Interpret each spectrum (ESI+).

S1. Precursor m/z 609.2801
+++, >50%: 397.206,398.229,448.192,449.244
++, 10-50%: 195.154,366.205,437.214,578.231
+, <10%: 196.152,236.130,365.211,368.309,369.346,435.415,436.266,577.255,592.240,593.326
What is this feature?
[M+H]+ of C33H40N2O9; best candidate, uncertain: Reserpine, COC(=O)C1C2CC3c4[nH]c5cc(OC)ccc5c4CCN3CC2CC(OC(=O)c2cc(OC)c(OC)c(OC)c2)C1OC. Confidence 0.62. It comes off at 277 s. CE 35.
Ranked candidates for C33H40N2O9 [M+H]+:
Reserpine, COC(=O)C1C2CC3c4[nH]c5cc(OC)ccc5c4CCN3CC2CC(OC(=O)c2cc(OC)c(OC)c(OC)c2)C1OC 0.62
Methoserpidine, COC(=O)C1C2CC3c4[nH]c5ccc(OC)cc5c4CCN3CC2CC(OC(=O)c2cc(OC)c(OC)c(OC)c2)C1OC 0.10
none of these 0.28

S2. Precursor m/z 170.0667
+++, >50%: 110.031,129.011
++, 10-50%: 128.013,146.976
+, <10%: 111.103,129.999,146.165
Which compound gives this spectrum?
Probably not a sample metabolite as such: magnesium adduct ion, MgC7H11N2Na+. This scan alone may not settle the call. Confidence 0.72. It comes off at 291 s. CE 35.

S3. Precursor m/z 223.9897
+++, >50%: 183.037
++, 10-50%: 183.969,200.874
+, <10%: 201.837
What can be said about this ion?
Reads as inorganic or metal-containing ion. This scan alone may not settle the call. Confidence 0.78. It comes off at 291 s. CE 35.

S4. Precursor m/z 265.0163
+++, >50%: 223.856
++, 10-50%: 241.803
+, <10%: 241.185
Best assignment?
Reads as inorganic or metal-containing ion. This scan alone may not settle the call. Confidence 0.78. It comes off at 291 s. CE 35.

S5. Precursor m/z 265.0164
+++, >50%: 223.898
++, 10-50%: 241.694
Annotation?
Reads as inorganic or metal-containing ion. This scan alone may not settle the call. Confidence 0.78. It comes off at 293 s. CE 35.

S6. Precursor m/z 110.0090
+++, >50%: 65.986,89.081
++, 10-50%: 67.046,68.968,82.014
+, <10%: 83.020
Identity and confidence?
Reads as inorganic or metal-containing ion. This scan alone may not settle the call. Confidence 0.78. It comes off at 294 s. CE 35.

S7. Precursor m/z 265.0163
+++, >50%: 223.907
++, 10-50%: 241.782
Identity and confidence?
Reads as inorganic or metal-containing ion. This scan alone may not settle the call. Confidence 0.78. It comes off at 297 s. CE 35.

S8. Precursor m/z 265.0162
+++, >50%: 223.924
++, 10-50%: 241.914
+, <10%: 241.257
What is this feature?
Reads as inorganic or metal-containing ion. Confidence 0.80. It comes off at 300 s. CE 35.

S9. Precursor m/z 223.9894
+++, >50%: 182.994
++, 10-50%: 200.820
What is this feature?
Reads as inorganic or metal-containing ion. This scan alone may not settle the call. Confidence 0.78. It comes off at 304 s. CE 35.

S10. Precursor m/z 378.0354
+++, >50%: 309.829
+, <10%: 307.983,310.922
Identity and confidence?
Reads as inorganic or metal-containing ion. Confidence 0.80. It comes off at 305 s. CE 35.

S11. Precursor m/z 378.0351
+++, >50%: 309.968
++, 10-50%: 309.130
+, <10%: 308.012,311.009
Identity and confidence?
Reads as inorganic or metal-containing ion. This scan alone may not settle the call. Confidence 0.78. It comes off at 312 s. CE 35.

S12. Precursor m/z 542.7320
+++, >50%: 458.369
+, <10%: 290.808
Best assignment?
Reads as inorganic or metal-containing ion. This scan alone may not settle the call. Confidence 0.78. It comes off at 329 s. CE 35.

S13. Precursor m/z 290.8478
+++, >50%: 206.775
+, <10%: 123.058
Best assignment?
Reads as inorganic or metal-containing ion. Confidence 0.65. It comes off at 339 s. CE 35.

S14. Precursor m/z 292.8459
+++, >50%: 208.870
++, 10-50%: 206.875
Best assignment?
Reads as inorganic or metal-containing ion. Confidence 0.65. It comes off at 340 s. CE 35.

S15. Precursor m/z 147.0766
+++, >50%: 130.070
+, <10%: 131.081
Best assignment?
Ion formula probably C5H11N2O3+. Some main peaks are unassigned, so the spectrum may be mixed. It comes off at 349 s. CE 35.

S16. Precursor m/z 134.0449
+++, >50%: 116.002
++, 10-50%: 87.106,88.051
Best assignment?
Ion formula probably C4H8NO4+. This scan alone may not settle the call. Some main peaks are unassigned, so the spectrum may be mixed. It comes off at 349 s. CE 35.

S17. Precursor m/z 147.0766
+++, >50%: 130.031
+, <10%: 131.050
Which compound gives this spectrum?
Ion formula probably C5H11N2O3+. This scan alone may not settle the call. Some main peaks are unassigned, so the spectrum may be mixed. It comes off at 351 s. CE 35.

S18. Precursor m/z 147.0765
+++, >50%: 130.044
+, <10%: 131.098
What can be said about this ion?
Ion formula probably C5H11N2O3+. This scan alone may not settle the call. Some main peaks are unassigned, so the spectrum may be mixed. It comes off at 353 s. CE 35.

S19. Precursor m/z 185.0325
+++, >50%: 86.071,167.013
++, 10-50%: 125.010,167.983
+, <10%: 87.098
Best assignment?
Ion formula probably C5H10KN2O3+. Another ion of the same compound would help confirm this. Some main peaks are unassigned, so the spectrum may be mixed. It comes off at 353 s. CE 35.

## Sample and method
Listed for the study as a whole: Jatropha curcas, blank sample
Acquired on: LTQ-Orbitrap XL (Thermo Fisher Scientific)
Sample metadata: isolate: KDRI2022_SE15_JC0004; tissue: fruit; dev stage: stage 4
Dataset: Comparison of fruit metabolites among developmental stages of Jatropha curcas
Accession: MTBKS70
